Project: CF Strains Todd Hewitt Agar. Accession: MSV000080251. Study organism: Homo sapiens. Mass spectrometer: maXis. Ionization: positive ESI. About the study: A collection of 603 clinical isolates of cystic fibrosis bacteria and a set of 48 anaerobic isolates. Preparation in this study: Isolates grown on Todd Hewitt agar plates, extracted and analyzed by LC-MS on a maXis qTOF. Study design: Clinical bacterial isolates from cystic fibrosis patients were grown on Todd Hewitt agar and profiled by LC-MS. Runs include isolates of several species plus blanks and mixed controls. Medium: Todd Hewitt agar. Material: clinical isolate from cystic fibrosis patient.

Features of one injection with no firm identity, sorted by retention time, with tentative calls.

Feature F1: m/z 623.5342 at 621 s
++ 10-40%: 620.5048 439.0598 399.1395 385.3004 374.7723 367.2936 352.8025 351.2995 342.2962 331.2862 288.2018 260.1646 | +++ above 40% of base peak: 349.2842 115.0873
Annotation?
Small ions: 115.0873 C5H11N2O+. Tentative formulas, best first: C37H71N2O5+ (59% of fragment height). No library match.

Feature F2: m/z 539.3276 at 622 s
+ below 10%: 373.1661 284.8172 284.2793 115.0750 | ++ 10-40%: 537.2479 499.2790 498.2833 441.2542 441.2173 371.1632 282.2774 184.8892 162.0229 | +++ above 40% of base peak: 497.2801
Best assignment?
Likely formula C31H49O4P ([M+Na]+, ion C31H49NaO4P+). Another ion of the same compound would help confirm this. (p = 0.86).
Annotated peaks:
497.2801 C28H43NaO4P+ loss of C3H6
441.2173 C24H35NaO4P+ loss of C7H14

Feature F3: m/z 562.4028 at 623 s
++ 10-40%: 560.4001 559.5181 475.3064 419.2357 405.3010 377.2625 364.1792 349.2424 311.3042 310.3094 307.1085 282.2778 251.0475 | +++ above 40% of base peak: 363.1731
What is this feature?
Tentative formulas, best first: C28H56N3O8+ (66% of fragment height). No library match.

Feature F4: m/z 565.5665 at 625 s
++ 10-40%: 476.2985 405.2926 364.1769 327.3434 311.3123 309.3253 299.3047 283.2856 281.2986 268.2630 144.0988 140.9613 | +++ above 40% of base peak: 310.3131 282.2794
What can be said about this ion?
Ion formula probably C36H73N2O2+.

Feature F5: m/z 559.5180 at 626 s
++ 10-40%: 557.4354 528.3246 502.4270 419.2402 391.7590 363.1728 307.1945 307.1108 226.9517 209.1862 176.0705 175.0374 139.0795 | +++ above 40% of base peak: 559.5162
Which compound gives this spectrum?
Ion formula probably C34H68N2NaO2+. Another ion of the same compound would help confirm this.

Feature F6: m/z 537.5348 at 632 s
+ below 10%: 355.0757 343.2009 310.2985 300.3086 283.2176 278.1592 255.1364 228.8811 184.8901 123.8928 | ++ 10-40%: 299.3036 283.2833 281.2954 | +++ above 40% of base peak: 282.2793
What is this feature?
Ion formula probably C34H69N2O2+. A better scan would help confirm this. (p = 0.79).
Ranked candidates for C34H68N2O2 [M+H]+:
N-[2-(hexadecanoylamino)ethyl]hexadecanamide, CCCCCCCCCCCCCCCC(=O)NCCNC(=O)CCCCCCCCCCCCCCC: 15%
2-hexyl-N-[2-(2-hexyldecanoylamino)ethyl]decanamide, CCCCCCCCC(CCCCCC)C(=O)NCCNC(=O)C(CCCCCC)CCCCCCCC: 3%
other: 82%
Annotated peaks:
299.3036 C18H39N2O+
282.2793 C18H36NO+
281.2954 C18H37N2+

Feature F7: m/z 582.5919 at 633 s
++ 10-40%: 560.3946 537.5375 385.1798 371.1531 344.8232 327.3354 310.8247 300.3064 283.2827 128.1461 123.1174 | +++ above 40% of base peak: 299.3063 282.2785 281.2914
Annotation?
Ion formula C36H76N3O2+; adduct and structure open. Another ion of the same compound would help confirm this. Some main peaks are unassigned, so the spectrum may be mixed.

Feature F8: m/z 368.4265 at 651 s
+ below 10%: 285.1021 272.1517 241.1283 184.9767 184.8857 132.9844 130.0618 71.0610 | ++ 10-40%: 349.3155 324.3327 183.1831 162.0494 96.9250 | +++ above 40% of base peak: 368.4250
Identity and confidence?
Ion formula probably C25H54N+. A better scan would help confirm this.

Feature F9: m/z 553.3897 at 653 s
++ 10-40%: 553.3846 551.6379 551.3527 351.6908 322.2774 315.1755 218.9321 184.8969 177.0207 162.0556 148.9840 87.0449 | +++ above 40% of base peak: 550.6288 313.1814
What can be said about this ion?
Ion formula probably C33H54NaO5+. A better scan would help confirm this. Some main peaks are unassigned, so the spectrum may be mixed.

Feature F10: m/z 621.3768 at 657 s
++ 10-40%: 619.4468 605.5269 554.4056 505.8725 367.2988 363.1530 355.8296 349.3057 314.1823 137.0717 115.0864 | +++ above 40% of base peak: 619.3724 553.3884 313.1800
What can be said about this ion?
Small ions: 115.0864 C5H11N2O+. Formula: undetermined. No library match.

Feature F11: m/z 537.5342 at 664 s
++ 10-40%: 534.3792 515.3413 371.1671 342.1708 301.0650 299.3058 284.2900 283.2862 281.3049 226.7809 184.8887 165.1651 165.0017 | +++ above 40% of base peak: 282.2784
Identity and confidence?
Ion formula probably C34H69N2O2+.

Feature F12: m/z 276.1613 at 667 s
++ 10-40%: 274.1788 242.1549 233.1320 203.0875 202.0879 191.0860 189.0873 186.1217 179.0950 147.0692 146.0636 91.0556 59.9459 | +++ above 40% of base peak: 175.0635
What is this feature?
Ion formula probably C16H22NO3+. A better scan would help confirm this.

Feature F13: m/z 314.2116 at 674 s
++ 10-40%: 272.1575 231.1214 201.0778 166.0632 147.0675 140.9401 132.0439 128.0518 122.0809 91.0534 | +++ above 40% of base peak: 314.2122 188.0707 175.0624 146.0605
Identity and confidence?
Likely formula C20H27NO2 ([M+H]+, ion C20H28NO2+). (p = 0.79).
Ranked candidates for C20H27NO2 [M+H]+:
1-hydroxy-2-[(Z)-undec-4-enyl]quinolin-4-one, CCCCCCC=CCCCc1cc(=O)c2ccccc2n1O: 11%
1-methoxy-3-methyl-2-[(E)-non-2-enyl]quinolin-4-one, CCCCCCC=CCc1c(C)c(=O)c2ccccc2n1OC: 3%
other: 86%
Annotated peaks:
314.2122 C20H28NO2+ (precursor)
188.0707 C11H10NO2+
166.0632 C12H8N+
146.0605 C9H8NO+
132.0439 C8H6NO+
91.0534 C7H7+

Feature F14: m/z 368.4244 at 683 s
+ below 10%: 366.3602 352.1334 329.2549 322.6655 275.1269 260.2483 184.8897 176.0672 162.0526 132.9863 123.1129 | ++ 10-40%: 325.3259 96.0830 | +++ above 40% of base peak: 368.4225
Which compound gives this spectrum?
Ion formula probably C25H54N+. A better scan would help confirm this.

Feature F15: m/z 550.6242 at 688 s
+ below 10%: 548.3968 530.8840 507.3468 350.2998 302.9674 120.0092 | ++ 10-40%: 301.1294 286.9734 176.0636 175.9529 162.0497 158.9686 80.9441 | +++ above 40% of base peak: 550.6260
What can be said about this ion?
Ion formula probably C38H80N+. A better scan would help confirm this.

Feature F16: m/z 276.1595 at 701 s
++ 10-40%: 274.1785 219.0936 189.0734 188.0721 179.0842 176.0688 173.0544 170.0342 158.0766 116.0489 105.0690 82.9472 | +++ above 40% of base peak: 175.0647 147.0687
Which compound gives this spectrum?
Likely formula C16H21NO3 ([M+H]+, ion C16H22NO3+). Some main peaks are unassigned, so the spectrum may be mixed.

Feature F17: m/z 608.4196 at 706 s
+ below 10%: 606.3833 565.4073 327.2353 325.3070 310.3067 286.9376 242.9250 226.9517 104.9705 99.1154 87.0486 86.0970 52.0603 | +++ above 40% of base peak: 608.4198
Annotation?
Ion formula probably C38H55N3NaO2+. Another ion of the same compound would help confirm this.

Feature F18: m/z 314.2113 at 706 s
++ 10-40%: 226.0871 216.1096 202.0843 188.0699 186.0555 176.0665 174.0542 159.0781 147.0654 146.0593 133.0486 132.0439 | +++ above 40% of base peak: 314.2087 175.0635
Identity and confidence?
Likely formula C20H27NO2 ([M+H]+, ion C20H28NO2+). (p = 0.83).
Annotated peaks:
314.2087 C20H28NO2+ (precursor)
202.0843 C12H12NO2+
188.0699 C11H10NO2+
186.0555 C11H8NO2+
174.0542 C10H8NO2+
146.0593 C9H8NO+
132.0439 C8H6NO+

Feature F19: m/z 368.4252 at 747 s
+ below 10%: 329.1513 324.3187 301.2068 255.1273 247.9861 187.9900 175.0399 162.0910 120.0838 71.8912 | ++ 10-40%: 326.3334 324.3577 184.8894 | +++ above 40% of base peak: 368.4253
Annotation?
Ion formula probably C25H54N+. A better scan would help confirm this.

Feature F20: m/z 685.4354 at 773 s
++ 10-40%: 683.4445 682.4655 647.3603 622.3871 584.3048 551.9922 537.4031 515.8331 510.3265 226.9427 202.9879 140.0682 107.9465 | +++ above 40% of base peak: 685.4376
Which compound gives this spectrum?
Ion formula C42H63NaO4P+; adduct and structure open. Another ion of the same compound would help confirm this.

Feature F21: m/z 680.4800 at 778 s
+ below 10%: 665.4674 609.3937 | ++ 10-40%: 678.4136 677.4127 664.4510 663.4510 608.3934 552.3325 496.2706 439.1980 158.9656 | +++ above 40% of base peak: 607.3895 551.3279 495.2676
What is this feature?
Ion formula probably C42H67NO4P+. Likely class: Organic phosphoric acids and derivatives. (p = 0.86).
Annotated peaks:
664.4510 C41H63NO4P+ loss of CH4
663.4510 C42H64O4P+ loss of NH3
607.3895 C38H56O4P+ loss of C4H11N
551.3279 C34H48O4P+
495.2676 C30H40O4P+

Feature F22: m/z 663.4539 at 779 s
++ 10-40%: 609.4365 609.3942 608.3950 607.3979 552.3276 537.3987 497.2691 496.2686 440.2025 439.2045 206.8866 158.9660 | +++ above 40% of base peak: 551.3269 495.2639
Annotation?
[M+H]+ of C42H63O4P; a weak lead is Tris(2,4-di-tert-butylphenyl)phosphate, CC(C)(C)c1ccc(OP(=O)(Oc2ccc(C(C)(C)C)cc2C(C)(C)C)Oc2ccc(C(C)(C)C)cc2C(C)(C)C)c(C(C)(C)C)c1 or something close to it.

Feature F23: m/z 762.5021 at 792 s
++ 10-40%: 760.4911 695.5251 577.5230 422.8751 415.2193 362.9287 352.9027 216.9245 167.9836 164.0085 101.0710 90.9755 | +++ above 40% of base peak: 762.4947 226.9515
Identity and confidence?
Small ions: 101.0710 C4H9N2O+. Formula: undetermined. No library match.

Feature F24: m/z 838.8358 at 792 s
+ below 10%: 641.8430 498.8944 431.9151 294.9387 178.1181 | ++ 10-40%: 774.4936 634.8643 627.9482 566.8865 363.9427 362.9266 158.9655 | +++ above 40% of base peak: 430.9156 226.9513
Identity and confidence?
Likely salt cluster ion: C12H12O24Na13+. A better scan would help confirm this. (p = 0.70)

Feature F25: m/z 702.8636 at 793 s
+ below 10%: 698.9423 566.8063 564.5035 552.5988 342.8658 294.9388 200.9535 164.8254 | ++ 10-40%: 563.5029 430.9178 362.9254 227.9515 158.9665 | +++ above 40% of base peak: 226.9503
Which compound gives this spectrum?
Likely salt cluster ion: C7H14O21P2Na9+. A better scan would help confirm this. (p = 0.76)
